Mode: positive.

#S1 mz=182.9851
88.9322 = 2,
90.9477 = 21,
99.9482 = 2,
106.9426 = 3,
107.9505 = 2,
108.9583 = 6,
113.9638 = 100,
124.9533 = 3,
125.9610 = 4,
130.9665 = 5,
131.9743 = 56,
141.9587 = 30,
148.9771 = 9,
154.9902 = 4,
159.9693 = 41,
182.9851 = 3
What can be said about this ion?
Likely inorganic or metal-containing ion. (p = 0.80). Eluted at 4.2 min.

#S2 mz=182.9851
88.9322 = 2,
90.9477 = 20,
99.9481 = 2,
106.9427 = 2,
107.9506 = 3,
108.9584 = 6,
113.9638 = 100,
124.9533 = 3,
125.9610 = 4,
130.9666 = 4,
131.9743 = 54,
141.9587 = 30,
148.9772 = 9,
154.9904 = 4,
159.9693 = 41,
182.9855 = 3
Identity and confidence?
Likely inorganic or metal-containing ion. (p = 0.80). Eluted at 4.0 min.

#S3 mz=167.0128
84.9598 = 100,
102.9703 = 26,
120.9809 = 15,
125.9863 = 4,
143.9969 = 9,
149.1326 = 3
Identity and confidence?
Likely inorganic or metal-containing ion. (p = 0.80). Eluted at 3.8 min.

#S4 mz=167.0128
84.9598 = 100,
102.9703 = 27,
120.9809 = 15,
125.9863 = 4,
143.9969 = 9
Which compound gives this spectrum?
Likely inorganic or metal-containing ion. (p = 0.80). Eluted at 4.1 min.

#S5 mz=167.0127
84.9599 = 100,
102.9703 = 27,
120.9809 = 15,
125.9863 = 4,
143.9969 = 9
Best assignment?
Likely inorganic or metal-containing ion. (p = 0.80). Eluted at 4.0 min.

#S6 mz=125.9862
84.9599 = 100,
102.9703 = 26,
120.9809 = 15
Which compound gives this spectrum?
Probably not a sample metabolite as such: calcium adduct ion, CaC3H4NO2+. (p = 0.65). Eluted at 4.0 min.

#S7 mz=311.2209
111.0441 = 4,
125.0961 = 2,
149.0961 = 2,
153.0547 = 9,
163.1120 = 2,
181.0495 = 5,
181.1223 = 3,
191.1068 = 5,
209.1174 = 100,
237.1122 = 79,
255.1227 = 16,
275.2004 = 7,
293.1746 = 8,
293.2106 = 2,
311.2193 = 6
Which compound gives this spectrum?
The ion is C18H31O4+. A better scan would help confirm this. (p = 0.90). Eluted at 4.2 min.
Fragment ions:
  111.0441 = C6H7O2+
  153.0547 = C8H9O3+
  209.1174 = C12H17O3+
  275.2004 = C18H27O2+
  311.2193 = C18H31O4+ precursor

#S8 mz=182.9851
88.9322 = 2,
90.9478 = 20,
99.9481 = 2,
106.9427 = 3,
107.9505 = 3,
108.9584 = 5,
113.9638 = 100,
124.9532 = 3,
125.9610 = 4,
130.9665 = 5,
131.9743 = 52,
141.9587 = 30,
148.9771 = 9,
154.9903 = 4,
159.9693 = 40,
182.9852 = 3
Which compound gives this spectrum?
Probably not a sample metabolite as such: iron adduct ion, FeC5H7N2O2+. (p = 0.91). Eluted at 4.1 min.

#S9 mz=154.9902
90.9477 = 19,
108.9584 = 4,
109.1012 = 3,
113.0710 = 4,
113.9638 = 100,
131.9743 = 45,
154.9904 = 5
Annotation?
Likely inorganic or metal-containing ion. (p = 0.80). Eluted at 4.1 min.

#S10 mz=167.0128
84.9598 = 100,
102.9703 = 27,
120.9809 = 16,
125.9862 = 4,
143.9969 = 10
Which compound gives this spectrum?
Likely inorganic or metal-containing ion. (p = 0.80). Eluted at 4.1 min.

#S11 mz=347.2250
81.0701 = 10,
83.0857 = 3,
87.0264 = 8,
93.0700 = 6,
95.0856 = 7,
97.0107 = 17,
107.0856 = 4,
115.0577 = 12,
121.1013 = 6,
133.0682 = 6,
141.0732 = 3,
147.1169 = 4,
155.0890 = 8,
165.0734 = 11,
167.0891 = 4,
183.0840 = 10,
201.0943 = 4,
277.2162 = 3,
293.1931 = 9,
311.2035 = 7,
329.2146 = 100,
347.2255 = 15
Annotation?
Ion formula probably C18H35O4S+. (p = 0.59). Eluted at 3.8 min.
Fragment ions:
  81.0701 = C6H9+
  87.0264 = C4H7S+
  93.0700 = C7H9+
  95.0856 = C7H11+
  97.0107 = C5H5S+
  107.0856 = C8H11+
  115.0577 = C6H11S+
  121.1013 = C9H13+
  133.0682 = C6H13OS+
  155.0890 = C9H15S+
  165.0734 = C10H13S+
  167.0891 = C10H15S+
  183.0840 = C10H15OS+
  293.1931 = C18H29OS+
  311.2035 = C18H31O2S+
  329.2146 = C18H33O3S+
  347.2255 = C18H35O4S+ precursor

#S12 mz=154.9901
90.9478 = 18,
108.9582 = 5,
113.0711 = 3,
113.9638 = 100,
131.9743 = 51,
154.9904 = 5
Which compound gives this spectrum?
Likely inorganic or metal-containing ion. (p = 0.80). Eluted at 4.2 min.

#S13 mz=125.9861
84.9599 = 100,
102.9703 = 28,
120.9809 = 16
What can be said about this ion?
Probably not a sample metabolite as such: calcium adduct ion, CaC3H4NO2+. (p = 0.65). Eluted at 4.1 min.

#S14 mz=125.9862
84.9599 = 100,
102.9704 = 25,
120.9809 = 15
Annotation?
Probably not a sample metabolite as such: calcium adduct ion, CaC3H4NO2+. (p = 0.65). Eluted at 4.2 min.

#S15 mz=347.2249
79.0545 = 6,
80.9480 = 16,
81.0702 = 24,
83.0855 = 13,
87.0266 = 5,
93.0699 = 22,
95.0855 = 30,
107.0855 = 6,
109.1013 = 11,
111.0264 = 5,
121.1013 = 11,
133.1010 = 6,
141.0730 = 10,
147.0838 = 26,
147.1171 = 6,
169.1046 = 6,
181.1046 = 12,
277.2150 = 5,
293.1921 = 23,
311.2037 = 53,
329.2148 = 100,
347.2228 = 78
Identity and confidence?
Ion formula probably C18H35O4S+. Another ion of the same compound would help confirm this. (p = 0.68). Eluted at 4.0 min.
Fragment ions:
  79.0545 = C6H7+
  81.0702 = C6H9+
  83.0855 = C6H11+
  87.0266 = C4H7S+
  93.0699 = C7H9+
  95.0855 = C7H11+
  107.0855 = C8H11+
  109.1013 = C8H13+
  111.0264 = C6H7S+
  121.1013 = C9H13+
  133.1010 = C10H13+
  141.0730 = C8H13S+
  147.0838 = C7H15OS+
  147.1171 = C11H15+
  169.1046 = C10H17S+
  181.1046 = C11H17S+
  277.2150 = C18H29O2+
  293.1921 = C18H29OS+
  311.2037 = C18H31O2S+
  329.2148 = C18H33O3S+
  347.2228 = C18H35O4S+ precursor

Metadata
Organism: Homo sapiens
Mass spectrometer: Q Exactive
Run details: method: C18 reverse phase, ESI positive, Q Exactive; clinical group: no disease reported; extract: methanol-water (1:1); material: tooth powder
Data set: phase2 1000 teeth
